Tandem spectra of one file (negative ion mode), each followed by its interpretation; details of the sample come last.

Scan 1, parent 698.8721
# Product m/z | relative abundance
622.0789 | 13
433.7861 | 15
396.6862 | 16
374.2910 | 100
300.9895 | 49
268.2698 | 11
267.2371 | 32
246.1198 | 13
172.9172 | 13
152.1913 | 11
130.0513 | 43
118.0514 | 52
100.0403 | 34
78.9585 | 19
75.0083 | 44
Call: No confident formula. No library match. The spectrum may be mixed. RT = 10.9 min Collision energy 40.

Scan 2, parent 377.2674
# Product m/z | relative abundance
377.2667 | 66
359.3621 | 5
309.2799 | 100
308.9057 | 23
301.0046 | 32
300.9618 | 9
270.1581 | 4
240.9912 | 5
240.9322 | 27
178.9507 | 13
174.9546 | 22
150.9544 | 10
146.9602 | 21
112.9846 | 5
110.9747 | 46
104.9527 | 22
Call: Ion formula probably C21H38NaO4-. This ion alone may not settle the call. Some main peaks are unassigned, so the spectrum may be mixed. RT = 11.4 min Collision energy 40.

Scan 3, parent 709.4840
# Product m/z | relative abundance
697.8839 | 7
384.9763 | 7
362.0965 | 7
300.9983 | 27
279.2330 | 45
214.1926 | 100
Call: Tentatively CCCCCC=CCC=CCCCCCCCC(=O)OCC(COP(=O)(O)OC)OC(=O)CCCCCCCC=CCC=CCCCCC or a related isomer (C40H71O8P, [M-H]-). This scan alone may not settle the call. RT = 11.1 min Collision energy 40.
Chance of each structure for C40H71O8P [M-H]-: CCCCC=CCC=CCCCCCCCC(=O)OCC(COP(=O)(O)OCC)OC(=O)CCCCCCCC=CCC=CCCCCC (0.12); CCCCCC=CCC=CCCCCCCCC(=O)OCC(COP(=O)(O)OC)OC(=O)CCCCCCCC=CCC=CCCCCC (0.04); CCCC=CCC=CCCCCCCCC(=O)OCC(COP(=O)(O)OCCC)OC(=O)CCCCCCCC=CCC=CCCCCC (0.03); something else (0.81)

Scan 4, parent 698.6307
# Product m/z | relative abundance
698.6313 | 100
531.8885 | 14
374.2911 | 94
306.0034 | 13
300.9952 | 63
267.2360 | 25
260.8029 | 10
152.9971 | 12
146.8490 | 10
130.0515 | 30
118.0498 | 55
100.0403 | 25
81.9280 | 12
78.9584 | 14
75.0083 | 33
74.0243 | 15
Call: No confident formula. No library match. RT = 10.9 min Collision energy 40.

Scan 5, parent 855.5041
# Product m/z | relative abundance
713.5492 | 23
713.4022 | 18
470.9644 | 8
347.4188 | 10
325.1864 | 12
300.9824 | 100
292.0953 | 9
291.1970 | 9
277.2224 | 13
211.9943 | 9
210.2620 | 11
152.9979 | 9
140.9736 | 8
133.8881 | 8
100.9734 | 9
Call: Ion formula probably C45H76O13P-. This scan alone may not settle the call. The spectrum may be mixed. RT = 11.0 min Collision energy 40.

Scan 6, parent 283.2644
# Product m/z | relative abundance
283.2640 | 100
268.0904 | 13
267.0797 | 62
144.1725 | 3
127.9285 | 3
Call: Ion formula probably C18H35O2-. This scan alone may not settle the call. The spectrum may be mixed. RT = 11.0 min Collision energy 40.

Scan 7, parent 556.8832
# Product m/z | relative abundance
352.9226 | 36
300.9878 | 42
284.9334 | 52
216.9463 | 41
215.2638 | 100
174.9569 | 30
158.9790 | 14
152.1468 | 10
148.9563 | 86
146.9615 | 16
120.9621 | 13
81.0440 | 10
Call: Likely inorganic or metal-containing ion. RT = 11.4 min Collision energy 40.

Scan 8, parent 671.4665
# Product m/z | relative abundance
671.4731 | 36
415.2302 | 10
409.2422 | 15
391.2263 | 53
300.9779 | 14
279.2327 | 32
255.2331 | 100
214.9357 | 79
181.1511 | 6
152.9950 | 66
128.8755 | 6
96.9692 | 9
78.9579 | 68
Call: Ion formula probably C37H68O8P-. This scan alone may not settle the call. RT = 11.0 min Collision energy 40.

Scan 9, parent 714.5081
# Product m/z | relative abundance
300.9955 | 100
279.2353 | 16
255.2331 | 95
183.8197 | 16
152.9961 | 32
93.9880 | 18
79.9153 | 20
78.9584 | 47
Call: The ion is C39H73NO8P-. This scan alone may not settle the call. The spectrum may be mixed. RT = 10.9 min Collision energy 40.

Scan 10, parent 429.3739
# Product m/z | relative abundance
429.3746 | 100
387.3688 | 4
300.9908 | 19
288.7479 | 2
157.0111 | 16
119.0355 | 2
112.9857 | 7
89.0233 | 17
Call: No confident formula. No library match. RT = 11.1 min Collision energy 40.

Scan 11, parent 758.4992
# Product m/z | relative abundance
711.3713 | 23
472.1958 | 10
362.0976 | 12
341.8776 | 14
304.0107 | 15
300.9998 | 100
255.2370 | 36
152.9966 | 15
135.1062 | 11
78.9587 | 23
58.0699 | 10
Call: Ion formula probably C40H73NO10P-. The spectrum may be mixed. RT = 11.2 min Collision energy 40.

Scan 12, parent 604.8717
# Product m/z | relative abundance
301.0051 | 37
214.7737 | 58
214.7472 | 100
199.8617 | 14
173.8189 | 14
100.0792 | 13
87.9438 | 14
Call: Likely inorganic or metal-containing ion. RT = 11.2 min Collision energy 40.

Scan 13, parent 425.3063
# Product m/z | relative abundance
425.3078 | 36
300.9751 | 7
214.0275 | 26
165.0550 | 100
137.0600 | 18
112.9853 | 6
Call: Likely formula C28H42O3 ([M-H]-, ion C28H41O3-). Likely class: Prenol lipids. This scan alone may not settle the call. RT = 11.1 min Collision energy 40.
Assigned peaks: m/z 137.0600 C8H9O2-; m/z 165.0550 C9H9O3-; m/z 425.3078 precursor
Chance of each structure for C28H42O3 [M-H]-: CC(C)=CCCC(C)=CCCC(C)=CCCC1(C)CCc2c(C)c(C)c(O)c(O)c2O1 (0.08); CC(C)=CCCC(C)=CCCC(C)=CCCC1(C)CCc2c(CO)c(O)cc(C)c2O1 (0.06); CC(C)=CCCC(C)=CCCC(C)=CCCC1(C)CCc2cc(O)c(CO)c(C)c2O1 (0.05); CC(C)=CCCC(C)=CCCC(C)=CCCC1(C)CC(O)c2cc(O)c(C)c(C)c2O1 (0.04); something else (0.77)

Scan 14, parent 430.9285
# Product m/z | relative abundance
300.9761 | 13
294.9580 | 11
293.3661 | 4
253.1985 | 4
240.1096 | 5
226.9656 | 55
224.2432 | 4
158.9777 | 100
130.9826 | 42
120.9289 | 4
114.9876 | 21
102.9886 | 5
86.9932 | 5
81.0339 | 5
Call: Likely inorganic or metal-containing ion. RT = 11.2 min Collision energy 40.

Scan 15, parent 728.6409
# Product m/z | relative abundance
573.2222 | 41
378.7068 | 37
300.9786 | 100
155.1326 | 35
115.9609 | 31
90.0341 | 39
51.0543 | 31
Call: Ion formula probably C43H86NO7-. This ion alone may not settle the call. Some main peaks are unassigned, so the spectrum may be mixed. RT = 11.2 min Collision energy 40.

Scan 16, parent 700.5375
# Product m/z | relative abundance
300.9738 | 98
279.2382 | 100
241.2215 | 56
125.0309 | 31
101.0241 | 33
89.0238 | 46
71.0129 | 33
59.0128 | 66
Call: Ion formula probably C39H74NO9-. Some main peaks are unassigned, so the spectrum may be mixed. The spectrum may be mixed. RT = 11.0 min Collision energy 40.

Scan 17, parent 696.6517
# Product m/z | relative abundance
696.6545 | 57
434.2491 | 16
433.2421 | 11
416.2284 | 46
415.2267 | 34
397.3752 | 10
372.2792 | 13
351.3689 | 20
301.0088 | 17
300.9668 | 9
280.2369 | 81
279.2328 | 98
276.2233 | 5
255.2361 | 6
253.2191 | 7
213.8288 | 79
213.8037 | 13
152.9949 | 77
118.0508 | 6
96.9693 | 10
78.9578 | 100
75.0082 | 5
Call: No confident formula. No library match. The spectrum may be mixed. RT = 10.9 min Collision energy 40.

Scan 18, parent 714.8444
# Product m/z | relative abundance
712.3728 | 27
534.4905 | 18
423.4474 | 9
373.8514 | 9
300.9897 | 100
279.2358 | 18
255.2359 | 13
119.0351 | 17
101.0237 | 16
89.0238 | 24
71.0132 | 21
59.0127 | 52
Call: No confident formula. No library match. The spectrum may be mixed. RT = 11.1 min Collision energy 40.

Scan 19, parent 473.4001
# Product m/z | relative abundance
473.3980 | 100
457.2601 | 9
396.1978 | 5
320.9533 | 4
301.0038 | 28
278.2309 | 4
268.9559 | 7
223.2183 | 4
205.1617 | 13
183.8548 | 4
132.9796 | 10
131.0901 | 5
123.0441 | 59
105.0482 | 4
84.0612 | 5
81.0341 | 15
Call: Tentatively 2'-oxo-5-pentacosylresorcinol, CCCCCCCCCCCCCCCCCCCCCCCC(=O)Cc1cc(O)cc(O)c1 or a related isomer (C31H54O3, [M-H]-). The spectrum may be mixed. RT = 11.3 min Collision energy 40.
Assigned peaks: m/z 81.0341 C5H5O-; m/z 123.0441 C7H7O2-; m/z 473.3980 precursor
Chance of each structure for C31H54O3 [M-H]-: 2'-oxo-5-pentacosylresorcinol, CCCCCCCCCCCCCCCCCCCCCCCC(=O)Cc1cc(O)cc(O)c1 (0.50); something else (0.50)

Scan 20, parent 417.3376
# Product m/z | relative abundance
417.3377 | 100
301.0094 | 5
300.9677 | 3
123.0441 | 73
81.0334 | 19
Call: Candidate ion formulas, none certain: C27H45O3- (score 0.70, explains 37%). If right, neutral C27H46O3, [M-H]-. Under C27H45O3-: assigned ions: 123.0441 C7H7O2-, 81.0334 C5H5O-. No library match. RT = 11.3 min Collision energy 40.

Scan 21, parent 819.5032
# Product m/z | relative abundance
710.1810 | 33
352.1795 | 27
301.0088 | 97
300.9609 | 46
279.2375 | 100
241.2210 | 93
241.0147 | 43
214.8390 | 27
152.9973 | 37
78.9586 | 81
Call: Ion formula probably C42H76O13P-. RT = 10.9 min Collision energy 40.

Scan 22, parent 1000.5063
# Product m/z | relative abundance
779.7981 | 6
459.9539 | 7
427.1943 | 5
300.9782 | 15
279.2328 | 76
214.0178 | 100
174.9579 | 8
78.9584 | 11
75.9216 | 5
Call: Ion formula probably C48H80N3O15P2-. The spectrum may be mixed. RT = 11.5 min Collision energy 40.
Assigned peaks: m/z 78.9584 O3P-
Chance of each structure for C48H81N3O15P2 [M-H]-: CCCCCC=CCC=CCCCCCCCC(=O)OCC(COP(=O)(O)OP(=O)(O)OCC1OC(n2ccc(N)nc2=O)C(O)C1O)OC(=O)CCCCCCCC=CCC=CCCCCC (0.16); CCCCCCC=CC=CCCCCCCCC(=O)OCC(COP(=O)(O)OP(=O)(O)OCC1OC(n2ccc(N)nc2=O)C(O)C1O)OC(=O)CCCCCCCC=CC=CCCCCCC (0.04); CCCCCC=CCC=CCCCCCCCC(=O)OCC(COP(=O)(O)OP(=O)(O)OCC1OC(n2ccc(N)nc2=O)C(O)C1O)OC(=O)CCCCCCCC=CC=CCCCCCC (0.04); CCCCCC=CCC=CCC=CCC=CCCCC(=O)OC(COC(=O)CCCCCCCCCCCCCCC)COP(=O)(O)OP(=O)(O)OCC1OC(n2ccc(N)nc2=O)C(O)C1O (0.04); CCCCCC=CCC=CCCCCCCCC(=O)OC(COC(=O)CCCCCCCC=CC=CCCCCCC)COP(=O)(O)OP(=O)(O)OCC1OC(n2ccc(N)nc2=O)C(O)C1O (0.03); something else (0.69)

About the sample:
Species: Triticum aestivum
Instrument: Thermo Q Exactive HF-X Orbitrap
This injection: extract: 80% methanol; material: grain; method: negative polarity, C18; strain: Zhoumai 22; chromatography: Reversed phase; Thermo Hypersil GOLD C18 (100 x 2.1mm, 1.9um); cultivar: ZM22
Study: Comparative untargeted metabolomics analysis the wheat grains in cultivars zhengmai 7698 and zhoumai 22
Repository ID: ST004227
